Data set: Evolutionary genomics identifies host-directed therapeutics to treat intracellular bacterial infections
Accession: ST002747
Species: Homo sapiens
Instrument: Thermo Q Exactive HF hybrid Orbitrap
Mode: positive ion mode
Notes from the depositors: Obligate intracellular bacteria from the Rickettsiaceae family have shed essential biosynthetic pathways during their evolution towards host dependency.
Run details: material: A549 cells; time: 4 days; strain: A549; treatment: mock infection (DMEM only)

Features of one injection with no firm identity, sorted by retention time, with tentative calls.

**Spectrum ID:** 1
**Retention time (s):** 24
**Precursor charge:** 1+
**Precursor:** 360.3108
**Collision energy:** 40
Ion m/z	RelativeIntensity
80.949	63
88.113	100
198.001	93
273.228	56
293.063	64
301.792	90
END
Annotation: Tentative composition C20H42NO4+. Some main peaks are unassigned, so the spectrum may be mixed.

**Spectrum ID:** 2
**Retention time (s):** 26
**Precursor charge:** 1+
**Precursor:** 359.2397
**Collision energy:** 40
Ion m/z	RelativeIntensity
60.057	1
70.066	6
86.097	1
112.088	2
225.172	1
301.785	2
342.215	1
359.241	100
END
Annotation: Likely formula C15H30N6O4 ([M+H]+, ion C15H31N6O4+). This scan alone may not settle the call.
Peak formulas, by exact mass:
- 70.066 C4H8N+
- 86.097 C5H12N+
- 112.088 C5H10N3+
- 225.172 C11H21N4O+
- 342.215 C15H28N5O4+ loss of NH3
- 359.241 C15H31N6O4+ precursor

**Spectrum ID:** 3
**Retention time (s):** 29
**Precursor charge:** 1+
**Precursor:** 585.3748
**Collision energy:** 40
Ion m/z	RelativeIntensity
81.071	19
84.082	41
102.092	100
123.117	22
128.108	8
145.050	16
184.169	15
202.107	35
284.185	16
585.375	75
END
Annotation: Tentative composition C30H53N2O9+.
Candidates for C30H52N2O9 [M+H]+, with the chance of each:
- CC1(C)CC(OC(=O)CCC(=O)OC2CC(C)(C)N(CCOC(=O)CCC(=O)O)C(C)(C)C2)CC(C)(C)N1CCO (in silico) (0.10)
- something else (0.90)
Peak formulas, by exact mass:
- 81.071 C6H9+
- 84.082 C5H10N+
- 102.092 C5H12NO+
- 123.117 C9H15+
- 128.108 C7H14NO+
- 145.050 C6H9O4+
- 585.375 C30H53N2O9+ precursor

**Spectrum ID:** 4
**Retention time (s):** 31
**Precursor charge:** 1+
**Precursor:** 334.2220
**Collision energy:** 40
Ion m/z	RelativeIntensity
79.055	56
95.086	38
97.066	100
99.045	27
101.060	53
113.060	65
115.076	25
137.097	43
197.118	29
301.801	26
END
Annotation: Ion formula C16H32NO6+; adduct and structure open. This scan alone may not settle the call. The spectrum may be mixed.
Peak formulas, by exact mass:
- 79.055 C6H7+
- 95.086 C7H11+
- 97.066 C6H9O+
- 99.045 C5H7O2+
- 101.060 C5H9O2+
- 113.060 C6H9O2+
- 115.076 C6H11O2+
- 137.097 C9H13O+

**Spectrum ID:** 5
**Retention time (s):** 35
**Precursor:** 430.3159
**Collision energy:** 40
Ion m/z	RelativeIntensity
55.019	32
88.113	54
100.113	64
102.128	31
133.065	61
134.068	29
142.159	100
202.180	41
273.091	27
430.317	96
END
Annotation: Small ions: 133.065 C9H9O+, 102.128 C6H16N+, 100.113 C6H14N+, 88.113 C5H14N+.

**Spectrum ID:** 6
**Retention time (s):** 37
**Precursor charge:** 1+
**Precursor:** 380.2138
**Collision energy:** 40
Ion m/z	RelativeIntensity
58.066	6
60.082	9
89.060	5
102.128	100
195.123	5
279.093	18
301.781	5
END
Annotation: Small ions: 102.128 C6H16N+, 89.060 C4H9O2+.

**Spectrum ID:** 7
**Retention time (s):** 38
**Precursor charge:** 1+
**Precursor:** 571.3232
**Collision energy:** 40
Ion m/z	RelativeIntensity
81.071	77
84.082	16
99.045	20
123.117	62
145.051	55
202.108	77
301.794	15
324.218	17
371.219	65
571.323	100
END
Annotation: Small ions: 145.051 C6H9O4+, 123.117 C9H15+, 99.045 C5H7O2+, 84.082 C5H10N+, 81.071 C6H9+. Possible markers: 84.082 (lysine or pipecolate immonium).

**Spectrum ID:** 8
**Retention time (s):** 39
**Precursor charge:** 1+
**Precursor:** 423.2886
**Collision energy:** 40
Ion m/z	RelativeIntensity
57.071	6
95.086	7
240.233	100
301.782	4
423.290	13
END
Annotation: Ion formula C20H43N2O5S+; adduct and structure open.

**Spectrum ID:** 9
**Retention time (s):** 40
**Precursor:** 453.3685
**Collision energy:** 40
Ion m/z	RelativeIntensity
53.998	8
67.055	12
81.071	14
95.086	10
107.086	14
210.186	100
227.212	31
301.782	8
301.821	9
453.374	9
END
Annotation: Tentative composition C26H49N2O4+. The spectrum may be mixed.
Peak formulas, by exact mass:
- 53.998 C2NO+
- 67.055 C5H7+
- 81.071 C6H9+
- 95.086 C7H11+
- 107.086 C8H11+
- 210.186 C13H24NO+
- 227.212 C13H27N2O+
- 453.374 C26H49N2O4+ precursor

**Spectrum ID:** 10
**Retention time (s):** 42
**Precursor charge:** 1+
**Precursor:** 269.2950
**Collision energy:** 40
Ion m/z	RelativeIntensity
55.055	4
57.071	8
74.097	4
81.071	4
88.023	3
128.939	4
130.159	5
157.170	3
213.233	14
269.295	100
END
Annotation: Tentative composition C17H37N2+.
Peak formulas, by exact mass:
- 55.055 C4H7+
- 57.071 C4H9+
- 74.097 C4H12N+
- 81.071 C6H9+
- 130.159 C8H20N+
- 269.295 C17H37N2+ precursor

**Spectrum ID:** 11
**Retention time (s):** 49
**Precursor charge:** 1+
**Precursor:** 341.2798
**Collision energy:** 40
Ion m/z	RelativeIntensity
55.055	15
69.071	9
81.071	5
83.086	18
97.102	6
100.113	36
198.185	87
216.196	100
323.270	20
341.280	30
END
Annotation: Ion formula C19H37N2O3+; adduct and structure open.

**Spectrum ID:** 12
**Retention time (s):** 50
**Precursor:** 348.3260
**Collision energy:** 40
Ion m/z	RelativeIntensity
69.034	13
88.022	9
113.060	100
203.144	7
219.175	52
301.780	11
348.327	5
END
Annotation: Tentative composition C23H42NO+. Some main peaks are unassigned, so the spectrum may be mixed. The spectrum may be mixed.

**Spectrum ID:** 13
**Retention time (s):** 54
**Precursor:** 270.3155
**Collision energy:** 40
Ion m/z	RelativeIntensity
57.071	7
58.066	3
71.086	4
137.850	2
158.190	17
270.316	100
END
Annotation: Likely formula C18H40N ([M]+, ion C18H40N+).
Candidates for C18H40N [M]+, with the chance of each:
- Dimethyldioctylammonium, CCCCCCCC[N+](C)(C)CCCCCCCC (0.29)
- something else (0.71)
Peak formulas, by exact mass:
- 57.071 C4H9+
- 58.066 C3H8N+
- 71.086 C5H11+
- 158.190 C10H24N+
- 270.316 C18H40N+ precursor

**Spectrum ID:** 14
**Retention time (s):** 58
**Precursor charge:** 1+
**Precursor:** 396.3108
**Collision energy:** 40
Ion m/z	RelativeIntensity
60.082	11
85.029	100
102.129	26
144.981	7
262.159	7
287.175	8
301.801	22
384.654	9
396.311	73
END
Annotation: Tentative composition C23H42NO4+. Likely class: Fatty Acyls.
Peak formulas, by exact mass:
- 60.082 C3H10N+
- 85.029 C4H5O2+
- 102.129 C6H16N+
- 396.311 C23H42NO4+ precursor

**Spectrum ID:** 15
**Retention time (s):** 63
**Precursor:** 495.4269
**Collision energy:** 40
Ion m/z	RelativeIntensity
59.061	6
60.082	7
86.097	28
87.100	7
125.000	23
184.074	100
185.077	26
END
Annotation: Small ions: 86.097 C5H12N+, 60.082 C3H10N+. The spectrum may be mixed.
